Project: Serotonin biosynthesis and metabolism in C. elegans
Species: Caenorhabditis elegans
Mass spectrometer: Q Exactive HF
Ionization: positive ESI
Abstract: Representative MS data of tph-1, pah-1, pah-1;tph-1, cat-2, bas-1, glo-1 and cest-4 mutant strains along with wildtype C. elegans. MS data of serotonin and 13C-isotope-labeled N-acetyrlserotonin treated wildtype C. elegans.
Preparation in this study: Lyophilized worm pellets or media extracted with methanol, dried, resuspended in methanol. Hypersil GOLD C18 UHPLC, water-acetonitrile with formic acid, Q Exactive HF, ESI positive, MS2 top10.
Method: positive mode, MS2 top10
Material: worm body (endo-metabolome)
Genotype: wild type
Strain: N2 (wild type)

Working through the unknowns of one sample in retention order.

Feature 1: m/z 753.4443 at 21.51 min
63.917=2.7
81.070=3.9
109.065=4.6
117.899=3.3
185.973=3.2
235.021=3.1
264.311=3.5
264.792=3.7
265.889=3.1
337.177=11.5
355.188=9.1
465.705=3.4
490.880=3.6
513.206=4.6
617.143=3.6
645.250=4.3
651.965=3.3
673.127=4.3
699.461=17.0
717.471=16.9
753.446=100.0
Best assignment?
Losses from the precursor: HCl to 717.471. By mass alone: 109.065 C7H9O+, 81.070 C6H9+. No confident formula. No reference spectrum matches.

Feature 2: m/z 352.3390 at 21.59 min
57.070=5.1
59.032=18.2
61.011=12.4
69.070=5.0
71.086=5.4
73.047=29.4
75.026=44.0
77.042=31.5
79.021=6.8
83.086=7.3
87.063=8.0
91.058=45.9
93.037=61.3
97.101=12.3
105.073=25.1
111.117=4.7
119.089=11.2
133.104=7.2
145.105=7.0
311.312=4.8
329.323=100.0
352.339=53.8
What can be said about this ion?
By mass alone: 97.101 C7H13+, 83.086 C6H11+, 71.086 C5H11+, 57.070 C4H9+. No confident formula. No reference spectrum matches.

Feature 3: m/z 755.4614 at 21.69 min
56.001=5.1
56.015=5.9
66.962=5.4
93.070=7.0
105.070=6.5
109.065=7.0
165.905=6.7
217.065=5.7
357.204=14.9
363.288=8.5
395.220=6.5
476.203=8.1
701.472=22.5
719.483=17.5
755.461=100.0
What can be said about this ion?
By mass alone: 109.065 C7H9O+, 105.070 C8H9+, 93.070 C7H9+. No confident formula. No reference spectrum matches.

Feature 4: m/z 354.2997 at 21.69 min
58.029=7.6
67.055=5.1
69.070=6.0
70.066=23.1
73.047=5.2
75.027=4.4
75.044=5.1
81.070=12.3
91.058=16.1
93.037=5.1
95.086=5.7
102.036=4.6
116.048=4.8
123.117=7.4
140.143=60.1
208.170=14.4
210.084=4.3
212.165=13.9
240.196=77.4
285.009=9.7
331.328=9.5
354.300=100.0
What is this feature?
Ion C21H40NO3+, likely [M+H]+ of C21H39NO3; structure open. Confidence 0.72.
Peak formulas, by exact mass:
  354.300 precursor
  240.196 C14H26NO2+
  212.165 C12H22NO2+
  208.170 C13H22NO+
  140.143 C9H18N+
  123.117 C9H15+
  95.086 C7H11+
  81.070 C6H9+
  75.044 C3H7O2+
  70.066 C4H8N+
  69.070 C5H9+
  67.055 C5H7+
  58.029 C2H4NO+

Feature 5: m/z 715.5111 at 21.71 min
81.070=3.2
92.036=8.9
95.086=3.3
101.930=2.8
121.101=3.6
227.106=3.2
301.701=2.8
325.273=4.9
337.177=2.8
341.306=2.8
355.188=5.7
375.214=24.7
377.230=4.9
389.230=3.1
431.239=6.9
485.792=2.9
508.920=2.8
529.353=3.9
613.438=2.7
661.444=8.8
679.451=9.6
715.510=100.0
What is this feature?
Best ion formula, uncertain: C41H72NaO8+. Confidence 0.80.
Peak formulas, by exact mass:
  715.510 precursor
  529.353 C30H50NaO6+
  389.230 C21H34NaO5+
  377.230 C20H34NaO5+
  375.214 C20H32NaO5+
  355.188 C20H28NaO4+
  341.306 C21H41O3+
  325.273 C18H38NaO3+
  227.106 C15H15O2+
  121.101 C9H13+
  95.086 C7H11+
  81.070 C6H9+

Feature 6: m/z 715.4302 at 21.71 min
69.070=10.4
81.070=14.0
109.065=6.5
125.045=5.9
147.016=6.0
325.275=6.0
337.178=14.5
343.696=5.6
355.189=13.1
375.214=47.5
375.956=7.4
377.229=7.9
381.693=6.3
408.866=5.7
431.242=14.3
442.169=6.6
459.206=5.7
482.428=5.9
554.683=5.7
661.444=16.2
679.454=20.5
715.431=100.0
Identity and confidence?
Losses from the precursor: HCl to 679.454. By mass alone: 109.065 C7H9O+, 81.070 C6H9+, 69.070 C5H9+. No confident formula. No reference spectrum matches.

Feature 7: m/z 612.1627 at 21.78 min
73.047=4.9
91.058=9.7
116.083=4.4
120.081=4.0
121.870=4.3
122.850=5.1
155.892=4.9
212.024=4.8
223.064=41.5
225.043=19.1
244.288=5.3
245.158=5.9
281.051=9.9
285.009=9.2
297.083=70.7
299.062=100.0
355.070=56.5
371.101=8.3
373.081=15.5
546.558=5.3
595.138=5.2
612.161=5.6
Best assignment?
Reads as siloxane background ion. Confidence 0.95.

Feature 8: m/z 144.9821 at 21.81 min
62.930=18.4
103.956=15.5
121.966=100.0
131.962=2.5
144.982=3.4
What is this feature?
Reads as inorganic or metal-containing ion. Confidence 0.80.

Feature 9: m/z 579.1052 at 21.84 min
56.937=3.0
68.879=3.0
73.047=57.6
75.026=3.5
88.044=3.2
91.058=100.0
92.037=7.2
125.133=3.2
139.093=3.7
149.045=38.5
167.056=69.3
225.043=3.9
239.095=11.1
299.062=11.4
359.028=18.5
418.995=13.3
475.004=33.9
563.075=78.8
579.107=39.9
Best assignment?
Reads as siloxane background ion. Confidence 0.95.

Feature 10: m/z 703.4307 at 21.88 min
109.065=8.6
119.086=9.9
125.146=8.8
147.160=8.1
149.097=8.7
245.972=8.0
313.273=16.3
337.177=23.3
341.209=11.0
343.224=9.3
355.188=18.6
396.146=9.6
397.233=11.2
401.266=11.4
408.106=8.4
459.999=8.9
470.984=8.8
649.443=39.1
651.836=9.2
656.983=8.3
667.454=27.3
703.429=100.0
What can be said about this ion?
Losses from the precursor: HCl to 667.454. By mass alone: 149.097 C10H13O+, 147.160 C6H19N4+, 119.086 C9H11+, 109.065 C7H9O+. No confident formula. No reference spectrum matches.

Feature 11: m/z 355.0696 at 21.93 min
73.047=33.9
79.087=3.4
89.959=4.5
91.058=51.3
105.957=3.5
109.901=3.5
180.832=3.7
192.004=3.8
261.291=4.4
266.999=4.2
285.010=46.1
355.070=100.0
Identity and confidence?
Reads as siloxane background ion. Confidence 0.95.

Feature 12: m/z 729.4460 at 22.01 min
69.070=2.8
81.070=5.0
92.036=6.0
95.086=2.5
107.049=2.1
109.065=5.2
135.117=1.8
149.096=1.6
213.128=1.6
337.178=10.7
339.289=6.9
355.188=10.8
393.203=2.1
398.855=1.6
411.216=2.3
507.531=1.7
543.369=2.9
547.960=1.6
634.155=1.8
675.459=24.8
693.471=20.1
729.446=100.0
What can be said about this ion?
Losses from the precursor: HCl to 693.471. By mass alone: 149.096 C10H13O+, 135.117 C10H15+, 109.065 C7H9O+, 107.049 C7H7O+, 95.086 C7H11+, 81.070 C6H9+, 69.070 C5H9+. No confident formula. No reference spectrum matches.

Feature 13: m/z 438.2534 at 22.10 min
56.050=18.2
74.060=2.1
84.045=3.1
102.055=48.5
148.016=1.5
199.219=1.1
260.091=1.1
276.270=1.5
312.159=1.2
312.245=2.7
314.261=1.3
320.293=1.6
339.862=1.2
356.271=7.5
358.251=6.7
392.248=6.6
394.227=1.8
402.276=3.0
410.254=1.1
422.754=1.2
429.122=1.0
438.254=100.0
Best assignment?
Losses from the precursor: CH2O2 to 392.248. By mass alone: 102.055 C4H8NO2+, 84.045 C4H6NO+, 56.050 C3H6N+. No confident formula. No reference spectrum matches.

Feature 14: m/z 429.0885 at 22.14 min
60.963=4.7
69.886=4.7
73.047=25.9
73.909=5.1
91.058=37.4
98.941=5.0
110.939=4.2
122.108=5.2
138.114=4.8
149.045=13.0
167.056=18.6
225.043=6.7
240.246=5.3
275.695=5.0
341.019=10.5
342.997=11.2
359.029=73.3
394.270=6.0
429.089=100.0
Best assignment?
Reads as siloxane background ion. Confidence 0.95.

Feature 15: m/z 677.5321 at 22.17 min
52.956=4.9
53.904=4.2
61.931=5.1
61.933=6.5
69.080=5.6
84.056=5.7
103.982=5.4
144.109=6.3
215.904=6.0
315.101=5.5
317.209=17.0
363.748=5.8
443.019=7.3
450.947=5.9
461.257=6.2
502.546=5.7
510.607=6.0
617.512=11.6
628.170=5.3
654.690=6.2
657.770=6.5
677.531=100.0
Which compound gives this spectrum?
Reads as inorganic or metal-containing ion. Confidence 0.65.

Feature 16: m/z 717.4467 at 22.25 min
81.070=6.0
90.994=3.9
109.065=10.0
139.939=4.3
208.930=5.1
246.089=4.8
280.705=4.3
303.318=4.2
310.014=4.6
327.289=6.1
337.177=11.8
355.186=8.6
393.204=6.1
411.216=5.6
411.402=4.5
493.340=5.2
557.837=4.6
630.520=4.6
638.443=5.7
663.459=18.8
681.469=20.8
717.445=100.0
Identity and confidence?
By mass alone: 109.065 C7H9O+, 81.070 C6H9+. No confident formula. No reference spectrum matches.

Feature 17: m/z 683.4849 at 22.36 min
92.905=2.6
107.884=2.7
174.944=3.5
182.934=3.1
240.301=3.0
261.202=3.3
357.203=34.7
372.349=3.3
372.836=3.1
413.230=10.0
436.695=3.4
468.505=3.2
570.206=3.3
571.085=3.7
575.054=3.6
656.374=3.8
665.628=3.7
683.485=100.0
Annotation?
Best ion formula, uncertain: C40H68NaO7+. Confidence 0.50.
Peak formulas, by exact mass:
  683.485 precursor
  413.230 C23H34NaO5+
  357.203 C20H30NaO4+

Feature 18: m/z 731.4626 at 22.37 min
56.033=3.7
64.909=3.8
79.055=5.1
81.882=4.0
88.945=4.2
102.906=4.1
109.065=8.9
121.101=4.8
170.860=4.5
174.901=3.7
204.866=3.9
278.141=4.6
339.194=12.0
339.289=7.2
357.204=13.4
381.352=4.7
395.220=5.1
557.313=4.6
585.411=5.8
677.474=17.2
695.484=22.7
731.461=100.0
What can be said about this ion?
By mass alone: 121.101 C9H13+, 109.065 C7H9O+, 79.055 C6H7+. No confident formula. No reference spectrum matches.

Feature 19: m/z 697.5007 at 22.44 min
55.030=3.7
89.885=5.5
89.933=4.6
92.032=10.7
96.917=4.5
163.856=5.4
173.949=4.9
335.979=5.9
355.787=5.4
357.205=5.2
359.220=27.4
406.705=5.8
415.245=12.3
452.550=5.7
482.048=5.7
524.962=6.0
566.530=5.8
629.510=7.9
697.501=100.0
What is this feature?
Reads as inorganic or metal-containing ion. Confidence 0.65.

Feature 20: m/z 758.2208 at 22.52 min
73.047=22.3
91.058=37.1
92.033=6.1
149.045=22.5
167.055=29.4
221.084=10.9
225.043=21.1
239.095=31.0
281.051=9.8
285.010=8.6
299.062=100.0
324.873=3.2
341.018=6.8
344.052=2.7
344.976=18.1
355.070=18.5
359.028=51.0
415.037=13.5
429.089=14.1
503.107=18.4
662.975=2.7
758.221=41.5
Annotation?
Reads as siloxane background ion. Confidence 0.95.

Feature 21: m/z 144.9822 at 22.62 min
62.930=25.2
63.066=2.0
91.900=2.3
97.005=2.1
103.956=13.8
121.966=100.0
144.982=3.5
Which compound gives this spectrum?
Reads as inorganic or metal-containing ion. Confidence 0.80.

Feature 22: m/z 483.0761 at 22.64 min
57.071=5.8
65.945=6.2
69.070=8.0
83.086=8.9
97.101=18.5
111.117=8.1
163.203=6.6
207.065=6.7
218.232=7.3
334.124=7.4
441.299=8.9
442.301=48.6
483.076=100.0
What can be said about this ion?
By mass alone: 111.117 C8H15+, 97.101 C7H13+, 83.086 C6H11+, 69.070 C5H9+, 57.071 C4H9+. No confident formula. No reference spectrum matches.
